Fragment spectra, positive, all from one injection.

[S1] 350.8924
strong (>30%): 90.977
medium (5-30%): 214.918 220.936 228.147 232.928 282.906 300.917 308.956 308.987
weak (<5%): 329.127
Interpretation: Likely inorganic or metal-containing ion. Eluted at 0.5 min.

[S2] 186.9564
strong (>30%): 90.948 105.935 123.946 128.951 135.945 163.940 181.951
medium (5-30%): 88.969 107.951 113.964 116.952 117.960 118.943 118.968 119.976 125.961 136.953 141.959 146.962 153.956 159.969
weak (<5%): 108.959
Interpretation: Likely inorganic or metal-containing ion. Eluted at 1.5 min.

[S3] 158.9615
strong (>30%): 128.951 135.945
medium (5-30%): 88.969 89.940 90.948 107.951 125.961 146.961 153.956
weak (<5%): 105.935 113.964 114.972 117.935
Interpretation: Likely inorganic or metal-containing ion. Eluted at 1.4 min.

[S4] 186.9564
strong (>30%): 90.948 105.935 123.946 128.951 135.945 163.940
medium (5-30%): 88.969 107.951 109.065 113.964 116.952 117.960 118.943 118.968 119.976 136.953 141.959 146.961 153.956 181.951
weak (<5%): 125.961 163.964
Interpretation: Likely inorganic or metal-containing ion. Eluted at 2.5 min.

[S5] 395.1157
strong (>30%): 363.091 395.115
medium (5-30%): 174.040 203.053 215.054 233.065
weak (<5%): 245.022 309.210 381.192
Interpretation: Likely formula C13H24O12 ([M+Na]+, ion C13H24NaO12+). Class: Organooxygen compounds. This scan alone may not settle the call. Eluted at 0.6 min.
Peaks:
  203.053 C6H12NaO6+
  215.054 C7H12NaO6+
  363.091 C12H20NaO11+
  395.115 C13H24NaO12+ (precursor)
Structure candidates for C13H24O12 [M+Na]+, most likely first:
  0.41 COC1(OC2(CO)OC(CO)C(O)C2O)OC(CO)C(O)C(O)C1O
  0.26 COC1(OC2OC(CO)C(O)C(O)C2O)OC(CO)C(O)C(O)C1O
  0.03 COC1(O)C(O)C(CO)OC(OC2C(CO)OC(O)C(O)C2O)C1O
  0.30 none of these

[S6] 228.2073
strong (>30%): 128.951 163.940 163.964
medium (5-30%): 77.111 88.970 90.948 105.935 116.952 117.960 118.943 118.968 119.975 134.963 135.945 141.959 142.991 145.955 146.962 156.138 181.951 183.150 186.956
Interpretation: Likely inorganic or metal-containing ion. Eluted at 4.0 min.

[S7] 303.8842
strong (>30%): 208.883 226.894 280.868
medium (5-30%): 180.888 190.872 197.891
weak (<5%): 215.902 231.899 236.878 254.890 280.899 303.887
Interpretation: Likely inorganic or metal-containing ion. Eluted at 0.5 min.

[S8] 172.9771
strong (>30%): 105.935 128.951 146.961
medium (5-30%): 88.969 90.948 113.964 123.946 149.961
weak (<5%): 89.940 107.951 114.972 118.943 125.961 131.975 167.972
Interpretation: Likely inorganic or metal-containing ion. Eluted at 0.6 min.

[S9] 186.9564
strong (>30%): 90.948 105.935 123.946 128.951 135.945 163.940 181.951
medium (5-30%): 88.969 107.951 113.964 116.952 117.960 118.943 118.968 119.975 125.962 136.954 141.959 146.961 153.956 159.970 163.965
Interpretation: Likely inorganic or metal-containing ion. Eluted at 0.9 min.

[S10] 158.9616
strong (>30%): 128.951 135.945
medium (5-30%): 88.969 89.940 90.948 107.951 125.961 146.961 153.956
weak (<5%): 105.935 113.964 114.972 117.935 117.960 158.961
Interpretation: Likely inorganic or metal-containing ion. Eluted at 3.5 min.

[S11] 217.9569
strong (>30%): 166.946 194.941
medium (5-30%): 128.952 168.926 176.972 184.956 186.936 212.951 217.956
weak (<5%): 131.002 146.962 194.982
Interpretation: Likely inorganic or metal-containing ion. Eluted at 2.7 min.

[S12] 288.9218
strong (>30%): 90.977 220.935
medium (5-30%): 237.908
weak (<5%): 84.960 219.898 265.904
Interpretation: Likely inorganic or metal-containing ion. Eluted at 0.5 min.

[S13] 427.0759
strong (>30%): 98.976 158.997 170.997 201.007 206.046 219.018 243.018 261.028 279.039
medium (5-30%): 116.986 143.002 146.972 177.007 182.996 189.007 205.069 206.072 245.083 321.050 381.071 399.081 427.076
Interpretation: Likely metal adduct ion. Eluted at 0.6 min.

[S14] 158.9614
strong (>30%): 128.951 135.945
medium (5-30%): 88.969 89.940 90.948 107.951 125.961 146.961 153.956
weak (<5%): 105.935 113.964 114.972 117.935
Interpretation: Likely inorganic or metal-containing ion. Eluted at 0.5 min.

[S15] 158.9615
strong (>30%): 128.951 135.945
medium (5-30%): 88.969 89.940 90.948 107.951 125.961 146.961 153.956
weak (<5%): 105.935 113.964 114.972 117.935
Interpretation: Likely inorganic or metal-containing ion. Eluted at 2.0 min.

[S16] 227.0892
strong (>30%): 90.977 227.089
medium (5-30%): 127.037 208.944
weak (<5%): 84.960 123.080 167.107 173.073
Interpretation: Composition C9H16NaO5+; not identified further. Another ion of the same compound would help confirm this. Eluted at 3.4 min.

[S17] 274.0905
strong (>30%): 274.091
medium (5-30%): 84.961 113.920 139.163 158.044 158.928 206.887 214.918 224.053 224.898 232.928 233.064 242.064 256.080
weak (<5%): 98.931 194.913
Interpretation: Tentative composition C9H17NNaO7+. This scan alone may not settle the call. Eluted at 0.6 min.

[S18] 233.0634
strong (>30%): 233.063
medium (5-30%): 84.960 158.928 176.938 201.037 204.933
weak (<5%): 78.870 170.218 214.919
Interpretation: Tentative composition C7H14NaO7+. Eluted at 0.7 min.

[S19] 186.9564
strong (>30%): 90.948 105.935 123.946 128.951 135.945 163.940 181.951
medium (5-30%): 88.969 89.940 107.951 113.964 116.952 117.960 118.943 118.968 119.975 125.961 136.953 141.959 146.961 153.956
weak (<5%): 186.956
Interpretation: Likely inorganic or metal-containing ion. Eluted at 0.5 min.

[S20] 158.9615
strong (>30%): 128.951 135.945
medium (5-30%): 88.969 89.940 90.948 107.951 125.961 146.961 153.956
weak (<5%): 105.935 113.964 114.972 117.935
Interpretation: Likely inorganic or metal-containing ion. Eluted at 3.0 min.

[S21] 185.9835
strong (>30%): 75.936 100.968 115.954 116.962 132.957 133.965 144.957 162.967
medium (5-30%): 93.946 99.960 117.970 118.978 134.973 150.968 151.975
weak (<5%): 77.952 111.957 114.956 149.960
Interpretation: Likely inorganic or metal-containing ion. Eluted at 0.5 min.

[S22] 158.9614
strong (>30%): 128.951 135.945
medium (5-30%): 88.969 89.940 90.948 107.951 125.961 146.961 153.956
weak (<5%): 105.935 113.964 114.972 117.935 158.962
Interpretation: Likely inorganic or metal-containing ion. Eluted at 2.3 min.

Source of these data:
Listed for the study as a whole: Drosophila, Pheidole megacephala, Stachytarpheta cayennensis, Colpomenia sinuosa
Acquired on: Q Exactive
Preparation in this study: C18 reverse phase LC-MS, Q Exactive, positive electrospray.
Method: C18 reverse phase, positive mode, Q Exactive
Latitude and longitude as deposited: 21.63 N, 158.04 W
Extract: methanol-water (7:3)
Data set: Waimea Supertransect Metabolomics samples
